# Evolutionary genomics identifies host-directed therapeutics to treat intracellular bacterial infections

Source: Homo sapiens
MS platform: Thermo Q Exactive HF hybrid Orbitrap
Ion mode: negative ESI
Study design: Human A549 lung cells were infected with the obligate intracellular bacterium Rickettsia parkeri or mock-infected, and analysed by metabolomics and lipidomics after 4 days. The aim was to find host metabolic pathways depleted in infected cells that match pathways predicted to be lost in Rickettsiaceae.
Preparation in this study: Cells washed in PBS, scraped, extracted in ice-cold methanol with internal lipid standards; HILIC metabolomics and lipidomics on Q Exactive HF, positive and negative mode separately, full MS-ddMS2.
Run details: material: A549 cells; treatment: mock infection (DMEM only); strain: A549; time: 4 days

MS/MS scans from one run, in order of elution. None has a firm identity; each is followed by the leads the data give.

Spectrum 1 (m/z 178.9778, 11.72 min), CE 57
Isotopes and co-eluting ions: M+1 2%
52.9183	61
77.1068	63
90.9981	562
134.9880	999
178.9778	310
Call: Likely inorganic or metal-containing ion. A better scan would help confirm this.

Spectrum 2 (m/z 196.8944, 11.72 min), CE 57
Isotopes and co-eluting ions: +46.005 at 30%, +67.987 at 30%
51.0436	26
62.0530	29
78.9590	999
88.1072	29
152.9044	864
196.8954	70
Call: Likely inorganic or metal-containing ion. A better scan would help confirm this.

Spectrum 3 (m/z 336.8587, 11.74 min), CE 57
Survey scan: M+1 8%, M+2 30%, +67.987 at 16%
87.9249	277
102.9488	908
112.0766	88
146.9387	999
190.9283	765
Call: Likely inorganic or metal-containing ion.

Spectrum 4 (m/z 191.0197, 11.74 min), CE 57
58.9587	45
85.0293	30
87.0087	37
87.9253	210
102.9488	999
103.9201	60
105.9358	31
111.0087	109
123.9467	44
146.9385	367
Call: Composition C6H7O7-; not identified further. Much of the strong signal is not assigned to this ion. The spectrum may be mixed.

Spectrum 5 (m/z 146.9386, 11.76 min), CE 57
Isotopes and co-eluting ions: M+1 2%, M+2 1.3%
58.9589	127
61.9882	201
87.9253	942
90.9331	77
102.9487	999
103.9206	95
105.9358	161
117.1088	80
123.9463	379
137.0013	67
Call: Likely inorganic or metal-containing ion.

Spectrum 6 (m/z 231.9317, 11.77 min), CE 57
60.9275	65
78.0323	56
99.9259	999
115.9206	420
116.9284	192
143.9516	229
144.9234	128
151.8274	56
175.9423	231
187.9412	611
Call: Likely inorganic or metal-containing ion.

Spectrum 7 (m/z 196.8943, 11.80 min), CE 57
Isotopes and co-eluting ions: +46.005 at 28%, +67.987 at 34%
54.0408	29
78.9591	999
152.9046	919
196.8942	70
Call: Likely inorganic or metal-containing ion. A better scan would help confirm this.

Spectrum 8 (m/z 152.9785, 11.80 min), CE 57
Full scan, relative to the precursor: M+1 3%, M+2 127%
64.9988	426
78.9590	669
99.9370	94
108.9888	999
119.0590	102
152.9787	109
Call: Likely inorganic or metal-containing ion. A better scan would help confirm this.

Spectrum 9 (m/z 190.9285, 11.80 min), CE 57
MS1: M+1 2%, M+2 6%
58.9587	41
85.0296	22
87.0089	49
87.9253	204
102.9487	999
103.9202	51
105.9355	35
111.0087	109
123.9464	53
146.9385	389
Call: Likely inorganic or metal-containing ion.

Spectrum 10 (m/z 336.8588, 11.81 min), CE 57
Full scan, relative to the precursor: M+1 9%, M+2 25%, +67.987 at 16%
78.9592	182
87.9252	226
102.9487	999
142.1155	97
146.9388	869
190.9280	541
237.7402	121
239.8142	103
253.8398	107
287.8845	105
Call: Likely inorganic or metal-containing ion.

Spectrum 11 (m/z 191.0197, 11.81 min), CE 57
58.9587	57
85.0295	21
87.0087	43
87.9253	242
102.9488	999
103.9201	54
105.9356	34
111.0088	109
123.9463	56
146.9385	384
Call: Composition C6H7O7-; not identified further. Much of the strong signal is not assigned to this ion. The spectrum may be mixed.

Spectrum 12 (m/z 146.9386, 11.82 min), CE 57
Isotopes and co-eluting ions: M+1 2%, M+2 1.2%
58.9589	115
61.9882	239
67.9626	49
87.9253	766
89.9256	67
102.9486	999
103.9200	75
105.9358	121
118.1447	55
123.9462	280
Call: Likely inorganic or metal-containing ion.

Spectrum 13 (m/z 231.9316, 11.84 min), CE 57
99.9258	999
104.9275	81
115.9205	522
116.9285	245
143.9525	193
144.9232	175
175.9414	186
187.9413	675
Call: Likely inorganic or metal-containing ion.

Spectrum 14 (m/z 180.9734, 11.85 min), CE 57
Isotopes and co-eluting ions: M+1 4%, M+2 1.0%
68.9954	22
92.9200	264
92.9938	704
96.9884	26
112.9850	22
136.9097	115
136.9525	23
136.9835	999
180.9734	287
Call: Likely inorganic or metal-containing ion.

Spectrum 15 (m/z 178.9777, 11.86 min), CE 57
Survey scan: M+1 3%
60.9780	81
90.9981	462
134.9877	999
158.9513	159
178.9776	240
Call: Likely inorganic or metal-containing ion.

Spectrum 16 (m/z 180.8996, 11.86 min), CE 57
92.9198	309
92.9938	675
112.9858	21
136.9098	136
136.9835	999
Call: Likely inorganic or metal-containing ion. The spectrum may be mixed.

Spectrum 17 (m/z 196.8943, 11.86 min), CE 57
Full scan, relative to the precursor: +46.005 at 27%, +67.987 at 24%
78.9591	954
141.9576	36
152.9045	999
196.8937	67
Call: Likely inorganic or metal-containing ion. A better scan would help confirm this.

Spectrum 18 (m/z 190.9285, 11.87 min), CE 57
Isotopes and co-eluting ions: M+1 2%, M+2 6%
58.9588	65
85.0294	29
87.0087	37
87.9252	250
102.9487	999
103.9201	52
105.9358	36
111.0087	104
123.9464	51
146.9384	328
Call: Likely inorganic or metal-containing ion.

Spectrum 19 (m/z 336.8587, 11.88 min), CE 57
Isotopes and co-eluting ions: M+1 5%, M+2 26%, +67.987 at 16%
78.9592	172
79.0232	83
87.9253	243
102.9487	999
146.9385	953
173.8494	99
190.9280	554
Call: Likely inorganic or metal-containing ion.

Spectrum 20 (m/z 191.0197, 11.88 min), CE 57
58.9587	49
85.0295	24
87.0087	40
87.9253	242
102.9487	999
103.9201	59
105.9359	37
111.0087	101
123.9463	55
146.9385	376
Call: Composition C6H7O7-; not identified further. Much of the strong signal is not assigned to this ion. The spectrum may be mixed.

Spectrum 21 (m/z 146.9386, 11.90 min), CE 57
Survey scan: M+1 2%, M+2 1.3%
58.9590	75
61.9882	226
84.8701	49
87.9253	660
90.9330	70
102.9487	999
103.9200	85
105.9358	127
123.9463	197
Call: Likely inorganic or metal-containing ion.

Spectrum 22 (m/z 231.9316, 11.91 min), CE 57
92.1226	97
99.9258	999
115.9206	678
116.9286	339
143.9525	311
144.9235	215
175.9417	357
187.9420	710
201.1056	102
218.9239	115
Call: Likely inorganic or metal-containing ion.

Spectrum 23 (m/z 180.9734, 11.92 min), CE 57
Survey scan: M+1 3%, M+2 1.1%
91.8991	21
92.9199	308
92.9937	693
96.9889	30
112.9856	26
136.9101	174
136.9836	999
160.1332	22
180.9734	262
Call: Likely inorganic or metal-containing ion.

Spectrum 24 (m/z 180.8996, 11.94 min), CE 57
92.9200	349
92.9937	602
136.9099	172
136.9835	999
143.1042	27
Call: Likely inorganic or metal-containing ion. The spectrum may be mixed.

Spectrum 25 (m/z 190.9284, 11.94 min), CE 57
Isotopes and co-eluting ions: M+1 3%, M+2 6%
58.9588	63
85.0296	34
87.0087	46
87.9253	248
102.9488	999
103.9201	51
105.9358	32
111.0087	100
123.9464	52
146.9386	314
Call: Likely inorganic or metal-containing ion.

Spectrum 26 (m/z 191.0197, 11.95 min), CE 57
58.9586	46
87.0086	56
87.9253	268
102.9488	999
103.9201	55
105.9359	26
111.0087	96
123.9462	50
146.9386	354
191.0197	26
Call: Composition C6H7O7-; not identified further. Much of the strong signal is not assigned to this ion. The spectrum may be mixed.

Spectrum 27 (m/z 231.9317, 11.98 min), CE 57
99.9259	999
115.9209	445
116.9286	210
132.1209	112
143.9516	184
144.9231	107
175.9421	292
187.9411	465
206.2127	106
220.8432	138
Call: Likely inorganic or metal-containing ion.

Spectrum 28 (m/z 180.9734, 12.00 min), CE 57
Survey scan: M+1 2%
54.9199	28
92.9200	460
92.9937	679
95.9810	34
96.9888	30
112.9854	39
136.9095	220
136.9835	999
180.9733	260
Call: Likely inorganic or metal-containing ion.

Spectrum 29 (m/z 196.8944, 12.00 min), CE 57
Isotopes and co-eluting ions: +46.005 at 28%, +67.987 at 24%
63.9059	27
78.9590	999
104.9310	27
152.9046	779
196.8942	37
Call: Likely inorganic or metal-containing ion. A better scan would help confirm this.

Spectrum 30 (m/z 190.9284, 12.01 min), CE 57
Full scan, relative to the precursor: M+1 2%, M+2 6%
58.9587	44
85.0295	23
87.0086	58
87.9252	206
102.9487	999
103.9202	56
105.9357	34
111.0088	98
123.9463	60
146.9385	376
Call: Likely inorganic or metal-containing ion.

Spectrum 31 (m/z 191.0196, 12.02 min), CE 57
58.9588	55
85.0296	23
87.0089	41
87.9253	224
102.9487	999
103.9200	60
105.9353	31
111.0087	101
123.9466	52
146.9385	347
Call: Composition C6H7O7-; not identified further. Much of the strong signal is not assigned to this ion. The spectrum may be mixed.
